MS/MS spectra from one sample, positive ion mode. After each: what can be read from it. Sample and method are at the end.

add_spectrum(spectrum="F1", prec_mz=350.3263, charge="1+", mz=[151.096, 89.060, 85.101, 133.086, 117.091, 333.301, 107.070, 193.143], relInt=[100, 86, 31, 19, 11, 9, 6, 4], annotation=["C6H15O4+", "", "C6H13+", "", "C6H13O2+", "", "C4H11O3+", "C9H21O4+"])
Interpretation: Tentatively 2-[2-(2-tridecoxyethoxy)ethoxy]ethanol, CCCCCCCCCCCCCOCCOCCOCCO or a related isomer (C19H40O4, [M+NH4]+). Confidence 0.57. RT 11.1 min.
Structure candidates for C19H40O4 [M+NH4]+, most likely first: 0.57 2-[2-(2-tridecoxyethoxy)ethoxy]ethanol, CCCCCCCCCCCCCOCCOCCOCCO | 0.43 none of these

add_spectrum(spectrum="F2", prec_mz=394.3523, charge="1+", mz=[89.060, 195.122, 133.086, 377.327, 85.101, 359.294, 177.112, 107.070, 95.085, 81.070], relInt=[100, 58, 51, 41, 26, 15, 12, 9, 8, 7], annotation=["", "C8H19O5+", "", "", "C6H13+", "", "", "C4H11O3+", "C7H11+", "C6H9+"])
Interpretation: C21H48NO5+; most likely C21H44O5 as [M+NH4]+. No structure assigned. Confidence 0.89. RT 11.1 min.
Structure candidates for C21H44O5 [M+NH4]+, most likely first: 0.13 2-[2-[2-(2-tridecoxyethoxy)ethoxy]ethoxy]ethanol, CCCCCCCCCCCCCOCCOCCOCCOCCO | 0.06 2-[2-[2-(2-tridecan-7-yloxyethoxy)ethoxy]ethoxy]ethanol, CCCCCCC(CCCCCC)OCCOCCOCCOCCO | 0.04 CCCCCCCCCCCC(C)OCCOCCOCCOCCO (in silico) | 0.77 none of these

add_spectrum(spectrum="F3", prec_mz=565.5662, charge="1+", mz=[310.309, 282.278, 309.325, 281.294, 327.336, 299.305, 565.565], relInt=[100, 100, 31, 30, 22, 22, 14], annotation=["C20H40NO+", "C18H36NO+", "C20H41N2+", "C18H37N2+", "C20H43N2O+", "C18H39N2O+", "C36H73N2O2+ precursor"])
Interpretation: Likely N-[2-(hexadecanoylamino)ethyl]octadecanamide, CCCCCCCCCCCCCCCCCC(=O)NCCNC(=O)CCCCCCCCCCCCCCC or a close isomer (C36H72N2O2, [M+H]+). Likely class: Fatty Acyls. Confidence 0.73. RT 11.1 min.
Structure candidates for C36H72N2O2 [M+H]+, most likely first: 0.73 N-[2-(hexadecanoylamino)ethyl]octadecanamide, CCCCCCCCCCCCCCCCCC(=O)NCCNC(=O)CCCCCCCCCCCCCCC | 0.27 none of these

add_spectrum(spectrum="F4", prec_mz=350.3261, charge="1+", mz=[151.096, 89.060, 85.101, 133.086, 333.299, 107.070], relInt=[100, 64, 47, 20, 20, 4], annotation=["C6H15O4+", "", "C6H13+", "", "C19H41O4+ (NH3 lost)", "C4H11O3+"])
Interpretation: Tentatively 2-[2-(2-tridecoxyethoxy)ethoxy]ethanol, CCCCCCCCCCCCCOCCOCCOCCO or a related isomer (C19H40O4, [M+NH4]+). Confidence 0.57. RT 10.9 min.
Structure candidates for C19H40O4 [M+NH4]+, most likely first: 0.57 2-[2-(2-tridecoxyethoxy)ethoxy]ethanol, CCCCCCCCCCCCCOCCOCCOCCO | 0.43 none of these

add_spectrum(spectrum="F5", prec_mz=526.4307, charge="1+", mz=[89.060, 85.101, 133.086, 117.091, 227.200, 101.096, 177.112, 327.201, 109.101, 95.085], relInt=[100, 84, 68, 62, 45, 30, 26, 24, 21, 20], annotation=["", "C6H13+", "", "C6H13O2+", "C14H27O2+", "C6H13O+", "", "C14H31O8+", "C8H13+", "C7H11+"])
Interpretation: Tentative composition C27H60NO8+. Confidence 0.60. RT 11.0 min.

add_spectrum(spectrum="F6", prec_mz=482.4045, charge="1+", mz=[89.060, 133.086, 283.174, 85.101, 95.085, 227.200, 109.101, 177.112, 107.085, 81.070], relInt=[100, 72, 45, 29, 29, 29, 25, 22, 20, 20], annotation=["", "", "C12H27O7+", "C6H13+", "C7H11+", "C14H27O2+", "C8H13+", "", "C8H11+", "C6H9+"])
Interpretation: C25H56NO7+; most likely C25H52O7 as [M+NH4]+. No structure assigned. This scan alone may not settle the call. Confidence 0.92. RT 11.0 min.
Structure candidates for C25H52O7 [M+NH4]+, most likely first: 0.30 CCCCCCCCCCCCCOCCOCCOCCOCCOCCOCCO | 0.11 CC(C)CCCCCCCCCCOCCOCCOCCOCCOCCOCCO | 0.59 none of these

add_spectrum(spectrum="F7", prec_mz=452.3577, charge="1+", mz=[85.101, 89.060, 103.039, 133.086, 95.085, 109.101, 195.122, 117.091, 81.070, 83.086], relInt=[100, 54, 47, 42, 36, 31, 30, 29, 25, 23], annotation=["C6H13+", "C4H9O2+", "C4H7O3+", "", "C7H11+", "C8H13+", "C8H19O5+", "C6H13O2+", "C6H9+", "C6H11+"])
Interpretation: C23H50NO7+; most likely C23H46O7 as [M+NH4]+. No structure assigned. This scan alone may not settle the call. Confidence 0.86. RT 10.9 min.
Structure candidates for C23H46O7 [M+NH4]+, most likely first: 0.34 CCCCCCCCCCCCCOC(=O)COCCOCCOCCOCCO | 0.04 CCCCCCCCCCCCCOCCOCCOCCOCCOCC(=O)O | 0.62 none of these

add_spectrum(spectrum="F8", prec_mz=333.2994, charge="1+", mz=[85.101, 117.091, 89.060, 83.086, 99.117, 97.101, 151.096, 141.163, 193.143], relInt=[100, 23, 18, 8, 7, 6, 5, 5, 4], annotation=["C6H13+", "C6H13O2+", "", "C6H11+", "C7H15+", "C7H13+", "C6H15O4+", "C10H21+", "C9H21O4+"])
Interpretation: Tentatively 2-[2-(2-tridecoxyethoxy)ethoxy]ethanol, CCCCCCCCCCCCCOCCOCCOCCO or a related isomer (C19H40O4, [M+H]+). Confidence 0.51. RT 11.1 min.
Structure candidates for C19H40O4 [M+H]+, most likely first: 0.26 1-[1-(1-decoxypropan-2-yloxy)propan-2-yloxy]propan-2-ol, CCCCCCCCCCOCC(C)OCC(C)OCC(C)O | 0.11 2-[2-(2-tridecoxyethoxy)ethoxy]ethanol, CCCCCCCCCCCCCOCCOCCOCCO | 0.03 CC(CO)OCC(C)OCC(C)OC(C)(C)C(C)CC(C)(C)C | 0.60 none of these

add_spectrum(spectrum="F9", prec_mz=512.4149, charge="1+", mz=[89.060, 133.086, 85.101, 87.080, 145.122, 95.085, 239.148, 117.091, 109.101, 81.070], relInt=[100, 71, 71, 62, 27, 24, 21, 19, 19, 16], annotation=["C4H9O2+", "", "C6H13+", "C5H11O+", "C8H17O2+", "C7H11+", "C10H23O6+", "C6H13O2+", "C8H13+", "C6H9+"])
Interpretation: C26H58NO8+; most likely C26H54O8 as [M+NH4]+. No structure assigned. Likely class: Organooxygen compounds. This scan alone may not settle the call. Confidence 0.86. RT 10.8 min.
Structure candidates for C26H54O8 [M+NH4]+, most likely first: 0.18 Dodecylheptaglycol, CCCCCCCCCCCCOCCOCCOCCOCCOCCOCCOCCO | 0.82 none of these

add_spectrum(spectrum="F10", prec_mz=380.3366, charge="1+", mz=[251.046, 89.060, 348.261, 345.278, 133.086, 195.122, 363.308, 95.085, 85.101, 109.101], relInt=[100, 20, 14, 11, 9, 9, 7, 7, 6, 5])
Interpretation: The ion is C20H46NO5+. Some main peaks are unassigned, so the spectrum may be mixed. RT 10.9 min.

add_spectrum(spectrum="F11", prec_mz=540.4461, charge="1+", mz=[85.101, 145.122, 89.060, 103.039, 133.086, 117.091, 95.085, 109.101, 81.070, 107.085], relInt=[100, 75, 60, 58, 39, 33, 30, 29, 23, 22], annotation=["C6H13+", "C8H17O2+", "", "C4H7O3+", "", "C6H13O2+", "C7H11+", "C8H13+", "C6H9+", "C8H11+"])
Interpretation: C28H62NO8+; most likely C28H58O8 as [M+NH4]+. No structure assigned. Confidence 0.77. RT 10.9 min.

add_spectrum(spectrum="F12", prec_mz=452.3939, charge="1+", mz=[149.023, 434.309, 85.101, 257.226, 89.060, 95.085, 133.086, 195.123, 109.101, 121.101], relInt=[100, 57, 49, 48, 42, 36, 35, 32, 31, 29], annotation=["", "", "C6H13+", "", "", "C7H11+", "", "C8H19O5+", "C8H13+", ""])
Interpretation: The ion is C24H54NO6+. This scan alone may not settle the call. Confidence 0.98. RT 11.1 min.

add_spectrum(spectrum="F13", prec_mz=565.5660, charge="1+", mz=[282.278, 310.309, 281.294, 309.325, 299.305, 327.336, 565.565], relInt=[100, 98, 31, 31, 23, 22, 13], annotation=["C18H36NO+", "C20H40NO+", "C18H37N2+", "C20H41N2+", "C18H39N2O+", "C20H43N2O+", "C36H73N2O2+ precursor"])
Interpretation: Likely N-[2-(hexadecanoylamino)ethyl]octadecanamide, CCCCCCCCCCCCCCCCCC(=O)NCCNC(=O)CCCCCCCCCCCCCCC or a close isomer (C36H72N2O2, [M+H]+). Confidence 0.73. RT 11.0 min.
Structure candidates for C36H72N2O2 [M+H]+, most likely first: 0.73 N-[2-(hexadecanoylamino)ethyl]octadecanamide, CCCCCCCCCCCCCCCCCC(=O)NCCNC(=O)CCCCCCCCCCCCCCC | 0.27 none of these

add_spectrum(spectrum="F14", prec_mz=468.3888, charge="1+", mz=[89.060, 133.086, 117.091, 101.096, 451.362, 85.101, 177.112, 159.138, 283.174, 83.085], relInt=[100, 54, 28, 27, 23, 18, 17, 16, 14, 11], annotation=["", "", "C6H13O2+", "C6H13O+", "C24H51O7+ (NH3 lost)", "C6H13+", "", "C9H19O2+", "C12H27O7+", "C6H11+"])
Interpretation: C24H54NO7+; most likely C24H50O7 as [M+NH4]+. No structure assigned. Confidence 0.76. RT 10.9 min.
Structure candidates for C24H50O7 [M+NH4]+, most likely first: 0.38 Hexaethylene glycol monododecyl ether, CCCCCCCCCCCCOCCOCCOCCOCCOCCOCCO | 0.62 none of these

add_spectrum(spectrum="F15", prec_mz=565.5661, charge="1+", mz=[282.278, 310.309, 281.294, 309.325, 299.305, 327.336, 565.565], relInt=[100, 99, 30, 29, 22, 20, 13], annotation=["C18H36NO+", "C20H40NO+", "C18H37N2+", "C20H41N2+", "C18H39N2O+", "C20H43N2O+", "C36H73N2O2+ precursor"])
Interpretation: Likely N-[2-(hexadecanoylamino)ethyl]octadecanamide, CCCCCCCCCCCCCCCCCC(=O)NCCNC(=O)CCCCCCCCCCCCCCC or a close isomer (C36H72N2O2, [M+H]+). Confidence 0.73. RT 11.2 min.
Structure candidates for C36H72N2O2 [M+H]+, most likely first: 0.73 N-[2-(hexadecanoylamino)ethyl]octadecanamide, CCCCCCCCCCCCCCCCCC(=O)NCCNC(=O)CCCCCCCCCCCCCCC | 0.27 none of these
